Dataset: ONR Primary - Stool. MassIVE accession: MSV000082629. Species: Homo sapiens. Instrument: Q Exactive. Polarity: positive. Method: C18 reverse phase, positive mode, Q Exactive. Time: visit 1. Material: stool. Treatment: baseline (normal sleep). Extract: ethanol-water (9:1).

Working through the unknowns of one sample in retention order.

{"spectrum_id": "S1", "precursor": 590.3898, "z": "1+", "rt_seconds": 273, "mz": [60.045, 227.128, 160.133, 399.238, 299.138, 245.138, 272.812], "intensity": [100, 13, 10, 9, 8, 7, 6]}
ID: Fragments with one fitting formula: 160.133 C8H18NO2+, 60.045 C2H6NO+. No formula scored well. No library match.

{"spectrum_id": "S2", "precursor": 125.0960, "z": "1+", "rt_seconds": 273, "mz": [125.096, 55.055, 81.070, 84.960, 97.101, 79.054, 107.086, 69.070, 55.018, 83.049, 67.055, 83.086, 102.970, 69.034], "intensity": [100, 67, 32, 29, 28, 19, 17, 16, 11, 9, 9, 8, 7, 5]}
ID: C8H13O+; most likely C8H12O as [M+H]+. No structure assigned. (p = 0.79).
Fragment ions: m/z 55.018 C3H3O+ (loss of C5H10) | m/z 55.055 C4H7+ (loss of C4H6O) | m/z 67.055 C5H7+ (loss of C3H6O) | m/z 69.034 C4H5O+ (loss of C4H8) | m/z 69.070 C5H9+ (loss of C3H4O) | m/z 79.054 C6H7+ (loss of C2H6O) | m/z 81.070 C6H9+ (loss of C2H4O) | m/z 83.049 C5H7O+ (loss of C3H6) | m/z 83.086 C6H11+ (loss of C2H2O) | m/z 97.101 C7H13+ (loss of CO) | m/z 107.086 C8H11+ (loss of H2O) | m/z 125.096 C8H13O+ (precursor)

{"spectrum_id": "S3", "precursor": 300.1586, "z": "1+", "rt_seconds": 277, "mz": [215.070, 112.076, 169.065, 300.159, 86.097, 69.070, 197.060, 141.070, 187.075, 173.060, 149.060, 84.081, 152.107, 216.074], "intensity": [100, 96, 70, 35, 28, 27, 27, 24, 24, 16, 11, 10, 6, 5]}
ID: [M+H]+ of C18H21NO3; best candidate, uncertain: O=C(C=CC=CC=Cc1ccc(O)c(O)c1)N1CCCCC1. (p = 0.56).
Fragment ions: m/z 69.070 C5H9+ | m/z 84.081 C5H10N+ | m/z 86.097 C5H12N+ | m/z 112.076 C6H10NO+ | m/z 141.070 C11H9+ | m/z 149.060 C9H9O2+ | m/z 152.107 C9H14NO+ | m/z 169.065 C12H9O+ | m/z 173.060 C11H9O2+ | m/z 187.075 C12H11O2+ | m/z 197.060 C13H9O2+ | m/z 215.070 C13H11O3+ (loss of C5H11N) | m/z 300.159 C18H22NO3+ (precursor)
Possible structures for C18H21NO3 [M+H]+ (probability): O=C(C=CC=CC=Cc1ccc(O)c(O)c1)N1CCCCC1: 56% | other: 44%

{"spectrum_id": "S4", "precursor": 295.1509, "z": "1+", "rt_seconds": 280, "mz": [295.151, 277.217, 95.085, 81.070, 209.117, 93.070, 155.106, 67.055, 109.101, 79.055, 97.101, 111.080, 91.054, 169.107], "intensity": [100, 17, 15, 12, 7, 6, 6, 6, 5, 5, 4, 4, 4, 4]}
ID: The ion is C14H24NaO5+. Another ion of the same compound would help confirm this. (p = 0.93).
Fragment ions: m/z 67.055 C5H7+ | m/z 79.055 C6H7+ | m/z 81.070 C6H9+ | m/z 91.054 C7H7+ | m/z 93.070 C7H9+ | m/z 95.085 C7H11+ | m/z 97.101 C7H13+ | m/z 109.101 C8H13+ | m/z 111.080 C7H11O+ | m/z 155.106 C9H15O2+ | m/z 209.117 C12H17O3+ (loss of C2H7NaO2) | m/z 295.151 C14H24NaO5+ (precursor)

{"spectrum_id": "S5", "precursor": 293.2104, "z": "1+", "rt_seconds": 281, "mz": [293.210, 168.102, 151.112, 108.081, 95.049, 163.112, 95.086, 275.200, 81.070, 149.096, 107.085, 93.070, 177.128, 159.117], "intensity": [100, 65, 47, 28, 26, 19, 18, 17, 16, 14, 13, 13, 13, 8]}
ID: The ion is C18H29O3+. Likely class: Fatty Acyls. (p = 1.00).
Fragment ions: m/z 81.070 C6H9+ | m/z 93.070 C7H9+ | m/z 95.049 C6H7O+ | m/z 95.086 C7H11+ | m/z 107.085 C8H11+ | m/z 149.096 C10H13O+ | m/z 151.112 C10H15O+ | m/z 159.117 C12H15+ | m/z 163.112 C11H15O+ | m/z 177.128 C12H17O+ | m/z 275.200 C18H27O2+ (loss of H2O) | m/z 293.210 C18H29O3+ (precursor)

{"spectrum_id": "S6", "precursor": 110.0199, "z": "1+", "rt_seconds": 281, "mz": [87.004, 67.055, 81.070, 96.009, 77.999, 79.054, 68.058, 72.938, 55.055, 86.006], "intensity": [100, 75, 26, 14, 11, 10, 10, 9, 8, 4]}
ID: No formula scored well. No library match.

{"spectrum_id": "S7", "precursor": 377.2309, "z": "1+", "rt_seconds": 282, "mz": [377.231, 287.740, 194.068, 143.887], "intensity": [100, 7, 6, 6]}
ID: Best ion formula, uncertain: C22H33O5+. A better scan would help confirm this.

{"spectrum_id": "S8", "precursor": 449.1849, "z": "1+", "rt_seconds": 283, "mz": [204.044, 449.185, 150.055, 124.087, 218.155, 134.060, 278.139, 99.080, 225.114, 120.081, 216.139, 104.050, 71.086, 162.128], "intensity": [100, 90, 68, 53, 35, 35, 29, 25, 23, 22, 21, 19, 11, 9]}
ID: C21H29N4O5S+; most likely C21H28N4O5S as [M+H]+. No structure assigned. (p = 0.81).
Fragment ions: m/z 71.086 C5H11+ | m/z 99.080 C6H11O+ | m/z 104.050 C7H6N+ | m/z 120.081 C8H10N+ | m/z 124.087 C6H10N3+ | m/z 134.060 C8H8NO+ | m/z 150.055 C8H8NO2+ | m/z 162.128 C11H16N+ | m/z 216.139 C14H18NO+ | m/z 225.114 C13H13N4+ | m/z 278.139 C15H20NO4+ | m/z 449.185 C21H29N4O5S+ (precursor)
Possible structures for C21H28N4O5S [M+H]+ (probability): CCCCCC(=O)CC(Nc1ccc(S(=O)(=O)Nc2nc(C)cc(C)n2)cc1)C(=O)O (in silico): 11% | other: 89%

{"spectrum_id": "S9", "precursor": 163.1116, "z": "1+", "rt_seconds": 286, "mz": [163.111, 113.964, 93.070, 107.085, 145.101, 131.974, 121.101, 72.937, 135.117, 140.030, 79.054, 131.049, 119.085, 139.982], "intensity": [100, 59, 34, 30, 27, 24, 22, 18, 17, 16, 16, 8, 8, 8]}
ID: The ion is C11H15O+. (p = 1.00).
Fragment ions: m/z 79.054 C6H7+ (loss of C5H8O) | m/z 93.070 C7H9+ (loss of C4H6O) | m/z 107.085 C8H11+ (loss of C3H4O) | m/z 119.085 C9H11+ (loss of C2H4O) | m/z 121.101 C9H13+ (loss of C2H2O) | m/z 135.117 C10H15+ (loss of CO) | m/z 145.101 C11H13+ (loss of H2O) | m/z 163.111 C11H15O+ (precursor)

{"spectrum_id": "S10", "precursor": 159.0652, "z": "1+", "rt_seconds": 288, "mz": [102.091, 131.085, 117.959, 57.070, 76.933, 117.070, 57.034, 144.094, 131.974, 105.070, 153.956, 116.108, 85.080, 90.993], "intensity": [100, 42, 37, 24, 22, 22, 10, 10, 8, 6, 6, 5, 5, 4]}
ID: Best ion formula, uncertain: C7H11O4+. The call may need more than this one scan.

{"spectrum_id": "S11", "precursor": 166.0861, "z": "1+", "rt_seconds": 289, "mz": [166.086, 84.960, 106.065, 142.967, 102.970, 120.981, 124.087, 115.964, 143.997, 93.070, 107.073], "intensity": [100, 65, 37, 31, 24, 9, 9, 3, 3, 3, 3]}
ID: C9H12NO2+; most likely C9H11NO2 as [M+H]+. No structure assigned.

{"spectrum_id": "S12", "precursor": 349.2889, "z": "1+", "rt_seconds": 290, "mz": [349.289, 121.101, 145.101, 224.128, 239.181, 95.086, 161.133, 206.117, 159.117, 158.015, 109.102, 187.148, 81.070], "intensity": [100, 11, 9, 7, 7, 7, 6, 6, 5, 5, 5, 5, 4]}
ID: Best ion formula, uncertain: C26H37+. (p = 0.74).
Fragment ions: m/z 81.070 C6H9+ | m/z 95.086 C7H11+ | m/z 109.102 C8H13+ | m/z 121.101 C9H13+ | m/z 145.101 C11H13+ | m/z 159.117 C12H15+ | m/z 161.133 C12H17+ | m/z 187.148 C14H19+ | m/z 349.289 C26H37+ (precursor)
Possible structures for C26H36 [M+H]+ (probability): C=C(C)C1CCC2C3CC=C4CC(C5=CC=C5)CCC4(C)C3CCC12C: 7% | C=CCC1CCC2C3CC=C4CC(C5=CC=C5)CCC4(C)C3CCC12C: 7% | other: 86%

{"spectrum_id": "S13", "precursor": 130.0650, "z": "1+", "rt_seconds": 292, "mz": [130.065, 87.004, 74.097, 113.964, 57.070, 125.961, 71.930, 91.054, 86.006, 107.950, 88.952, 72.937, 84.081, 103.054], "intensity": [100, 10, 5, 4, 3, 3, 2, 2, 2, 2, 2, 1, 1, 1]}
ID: Best ion formula, uncertain: C9H8N+. May be an in-source fragment.

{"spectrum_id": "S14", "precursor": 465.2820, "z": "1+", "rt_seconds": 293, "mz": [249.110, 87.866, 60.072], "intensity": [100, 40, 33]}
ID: Best ion formula, uncertain: C24H42NaO7+. (p = 0.52).
Fragment ions: m/z 249.110 C12H18NaO4+
Possible structures for C24H42O7 [M+Na]+ (probability): Ascorbyl stearate, CCCCCCCCCCCCCCCCCC(=O)OCC(O)C1OC(=O)C(O)=C1O: 33% | other: 67%

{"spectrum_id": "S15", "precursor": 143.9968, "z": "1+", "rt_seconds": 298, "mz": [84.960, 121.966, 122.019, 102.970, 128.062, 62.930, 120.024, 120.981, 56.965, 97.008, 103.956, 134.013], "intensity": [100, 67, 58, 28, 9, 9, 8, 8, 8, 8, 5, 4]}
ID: Reads as inorganic or metal-containing ion. (p = 0.80)

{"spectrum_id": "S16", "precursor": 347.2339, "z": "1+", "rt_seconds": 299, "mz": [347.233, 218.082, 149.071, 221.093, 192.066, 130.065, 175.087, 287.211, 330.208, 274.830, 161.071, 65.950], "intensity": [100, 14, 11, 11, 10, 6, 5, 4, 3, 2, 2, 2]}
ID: C20H31N2O3+; most likely C20H30N2O3 as [M+H]+. No structure assigned. (p = 0.85).
Fragment ions: m/z 130.065 C9H8N+ | m/z 149.071 C8H9N2O+ | m/z 161.071 C9H9N2O+ | m/z 175.087 C10H11N2O+ | m/z 192.066 C10H10NO3+ | m/z 218.082 C12H12NO3+ | m/z 221.093 C11H13N2O3+ | m/z 287.211 C18H27N2O+ (loss of C2H4O2) | m/z 330.208 C20H28NO3+ (loss of NH3) | m/z 347.233 C20H31N2O3+ (precursor)

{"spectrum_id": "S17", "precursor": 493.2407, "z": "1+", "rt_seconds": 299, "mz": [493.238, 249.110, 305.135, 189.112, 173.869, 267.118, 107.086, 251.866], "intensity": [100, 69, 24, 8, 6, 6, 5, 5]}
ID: C24H38NaO9+; most likely C24H38O9 as [M+Na]+. No structure assigned. (p = 0.71).
Fragment ions: m/z 107.086 C8H11+ | m/z 189.112 C9H17O4+ | m/z 249.110 C12H18NaO4+ | m/z 305.135 C15H22NaO5+ | m/z 493.238 C24H38NaO9+ (precursor)

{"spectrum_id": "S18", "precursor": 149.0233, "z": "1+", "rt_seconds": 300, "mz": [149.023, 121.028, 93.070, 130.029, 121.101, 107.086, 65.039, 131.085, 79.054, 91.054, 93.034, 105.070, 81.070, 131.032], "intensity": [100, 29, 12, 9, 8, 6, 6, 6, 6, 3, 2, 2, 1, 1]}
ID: The ion is C8H5O3+.

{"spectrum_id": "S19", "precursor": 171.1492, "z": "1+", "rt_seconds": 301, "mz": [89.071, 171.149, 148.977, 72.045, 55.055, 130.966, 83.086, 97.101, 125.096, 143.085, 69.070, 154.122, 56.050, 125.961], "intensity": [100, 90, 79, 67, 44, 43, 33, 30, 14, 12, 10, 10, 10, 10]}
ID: C9H19N2O+; most likely C9H18N2O as [M+H]+. No structure assigned. (p = 0.86).
Fragment ions: m/z 55.055 C4H7+ | m/z 56.050 C3H6N+ | m/z 69.070 C5H9+ | m/z 72.045 C3H6NO+ (loss of C6H13N) | m/z 83.086 C6H11+ (loss of C3H8N2O) | m/z 89.071 C3H9N2O+ (loss of C6H10) | m/z 97.101 C7H13+ (loss of C2H6N2O) | m/z 125.096 C8H13O+ (loss of CH6N2) | m/z 154.122 C9H16NO+ (loss of NH3) | m/z 171.149 C9H19N2O+ (precursor)
Possible structures for C9H18N2O [M+H]+ (probability): 3-Cyclohexyl-1,1-dimethylurea, CN(C)C(=O)NC1CCCCC1: 20% | other: 80%

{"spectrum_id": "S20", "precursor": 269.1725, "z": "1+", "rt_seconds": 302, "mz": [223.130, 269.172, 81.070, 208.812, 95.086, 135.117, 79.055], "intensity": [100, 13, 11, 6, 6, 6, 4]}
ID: Neutral losses: C2H6O to 223.130. No formula scored well. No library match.

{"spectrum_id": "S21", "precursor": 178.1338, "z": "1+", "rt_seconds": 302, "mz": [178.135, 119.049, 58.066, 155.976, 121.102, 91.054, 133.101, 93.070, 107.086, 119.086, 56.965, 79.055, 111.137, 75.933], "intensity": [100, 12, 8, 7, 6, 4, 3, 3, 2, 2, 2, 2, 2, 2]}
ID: Fragments with one fitting formula: 133.101 C10H13+, 121.102 C9H13+, 119.086 C9H11+, 107.086 C8H11+, 93.070 C7H9+, 91.054 C7H7+, 79.055 C6H7+, 58.066 C3H8N+. No formula scored well. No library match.

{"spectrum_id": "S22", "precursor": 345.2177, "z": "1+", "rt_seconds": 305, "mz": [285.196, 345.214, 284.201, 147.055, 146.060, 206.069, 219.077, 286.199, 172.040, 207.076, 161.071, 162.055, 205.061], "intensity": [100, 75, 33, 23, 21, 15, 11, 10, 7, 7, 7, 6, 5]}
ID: Neutral losses: C2H4O2 to 285.196. Ranked ion formulas (unconfirmed): C20H29N2O3+, score 0.87. The first would be C20H28N2O3 as [M+H]+. Under C20H29N2O3+: peaks explained: 285.196 C18H25N2O+, 284.201 C19H26NO+, 219.077 C11H11N2O3+, 207.076 C10H11N2O3+, 205.061 C10H9N2O3+, 172.040 C10H6NO2+, 162.055 C9H8NO2+, 161.071 C9H9N2O+, 147.055 C8H7N2O+, 146.060 C9H8NO+. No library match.

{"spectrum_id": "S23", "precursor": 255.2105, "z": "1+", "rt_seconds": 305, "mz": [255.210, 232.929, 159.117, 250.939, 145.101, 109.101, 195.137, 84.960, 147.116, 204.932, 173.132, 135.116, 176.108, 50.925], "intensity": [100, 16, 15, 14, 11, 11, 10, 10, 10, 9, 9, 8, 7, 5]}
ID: The ion is C19H27+. A better scan would help confirm this.

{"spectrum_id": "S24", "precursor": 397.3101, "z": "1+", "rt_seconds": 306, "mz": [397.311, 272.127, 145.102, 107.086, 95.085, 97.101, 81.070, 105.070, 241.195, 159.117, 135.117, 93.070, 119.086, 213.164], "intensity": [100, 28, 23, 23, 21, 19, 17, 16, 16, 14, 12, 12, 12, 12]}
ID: The ion is C27H41O2+. Likely class: Steroids and steroid derivatives. (p = 1.00).
Fragment ions: m/z 81.070 C6H9+ | m/z 93.070 C7H9+ | m/z 95.085 C7H11+ | m/z 97.101 C7H13+ | m/z 105.070 C8H9+ | m/z 107.086 C8H11+ | m/z 119.086 C9H11+ | m/z 135.117 C10H15+ | m/z 145.102 C11H13+ | m/z 159.117 C12H15+ | m/z 213.164 C16H21+ | m/z 241.195 C18H25+ | m/z 397.311 C27H41O2+ (precursor)
Possible structures (probability): 3beta,7alpha-Dihydroxy-5-cholestenoate, CC(CCCC(C)C1CCC2C3C(O)C=C4CC(O)CCC4(C)C3CCC12C)C(=O)O as [M+H-2H2O]+: 22% | CC(CCCC(C)C1CCC2C3C=CC4=CC(O)CCC4(C)C3CCC12C)C(=O)O as [M+H-H2O]+: 4% | 3beta,4beta-dihydroxycholest-5-en-26-oate, CC(CCCC(C)C1CCC2C3CC=C4C(O)C(O)CCC4(C)C3CCC12C)C(=O)O as [M+H-2H2O]+: 4% | other: 70%

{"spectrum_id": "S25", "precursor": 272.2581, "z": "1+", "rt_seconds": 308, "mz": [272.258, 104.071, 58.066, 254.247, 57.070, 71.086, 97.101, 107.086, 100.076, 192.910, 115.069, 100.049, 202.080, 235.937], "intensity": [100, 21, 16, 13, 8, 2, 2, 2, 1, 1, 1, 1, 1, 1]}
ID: Likely 2-(Dodecyldimethylammonio)acetate, CCCCCCCCCCCC[N+](C)(C)CC(=O)[O-] or a close isomer (C16H33NO2, [M+H]+). Likely class: Carboxylic acids and derivatives. (p = 0.79).
Fragment ions: m/z 57.070 C4H9+ | m/z 58.066 C3H8N+ | m/z 71.086 C5H11+ | m/z 97.101 C7H13+ | m/z 100.076 C5H10NO+ | m/z 104.071 C4H10NO2+ | m/z 107.086 C8H11+ | m/z 254.247 C16H32NO+ (loss of H2O) | m/z 272.258 C16H34NO2+ (precursor)
Possible structures for C16H33NO2 [M+H]+ (probability): 2-(Dodecyldimethylammonio)acetate, CCCCCCCCCCCC[N+](C)(C)CC(=O)[O-]: 79% | other: 21%

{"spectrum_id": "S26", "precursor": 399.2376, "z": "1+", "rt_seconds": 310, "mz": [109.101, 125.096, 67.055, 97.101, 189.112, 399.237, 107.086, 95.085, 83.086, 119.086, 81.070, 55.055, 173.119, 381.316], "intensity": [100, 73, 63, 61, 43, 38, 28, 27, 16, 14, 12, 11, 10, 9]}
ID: Best ion formula, uncertain: C21H35O7+. A better scan would help confirm this. (p = 0.80).
Fragment ions: m/z 55.055 C4H7+ | m/z 67.055 C5H7+ | m/z 81.070 C6H9+ | m/z 83.086 C6H11+ | m/z 95.085 C7H11+ | m/z 97.101 C7H13+ | m/z 107.086 C8H11+ | m/z 109.101 C8H13+ | m/z 119.086 C9H11+ | m/z 125.096 C8H13O+ | m/z 189.112 C9H17O4+ | m/z 399.237 C21H35O7+ (precursor)

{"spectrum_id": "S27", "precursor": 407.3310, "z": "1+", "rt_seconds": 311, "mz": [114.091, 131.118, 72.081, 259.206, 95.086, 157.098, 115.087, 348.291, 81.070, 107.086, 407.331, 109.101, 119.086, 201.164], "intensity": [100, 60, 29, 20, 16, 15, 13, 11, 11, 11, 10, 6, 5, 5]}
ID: Best ion formula, uncertain: C29H43O+. A better scan would help confirm this. Some main peaks are unassigned, so the spectrum may be mixed.

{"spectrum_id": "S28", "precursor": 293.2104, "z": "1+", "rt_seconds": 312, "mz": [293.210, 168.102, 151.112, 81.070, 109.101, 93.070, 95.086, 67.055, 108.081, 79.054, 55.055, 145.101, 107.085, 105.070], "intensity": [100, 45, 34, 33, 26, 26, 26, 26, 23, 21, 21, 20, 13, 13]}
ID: The ion is C18H29O3+. (p = 1.00).
Fragment ions: m/z 55.055 C4H7+ | m/z 67.055 C5H7+ | m/z 79.054 C6H7+ | m/z 81.070 C6H9+ | m/z 93.070 C7H9+ | m/z 95.086 C7H11+ | m/z 105.070 C8H9+ | m/z 107.085 C8H11+ | m/z 109.101 C8H13+ | m/z 145.101 C11H13+ | m/z 151.112 C10H15O+ | m/z 293.210 C18H29O3+ (precursor)

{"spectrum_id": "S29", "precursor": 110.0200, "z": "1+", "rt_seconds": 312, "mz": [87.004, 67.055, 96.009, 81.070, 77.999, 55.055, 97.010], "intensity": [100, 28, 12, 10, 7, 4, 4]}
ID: No formula scored well. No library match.
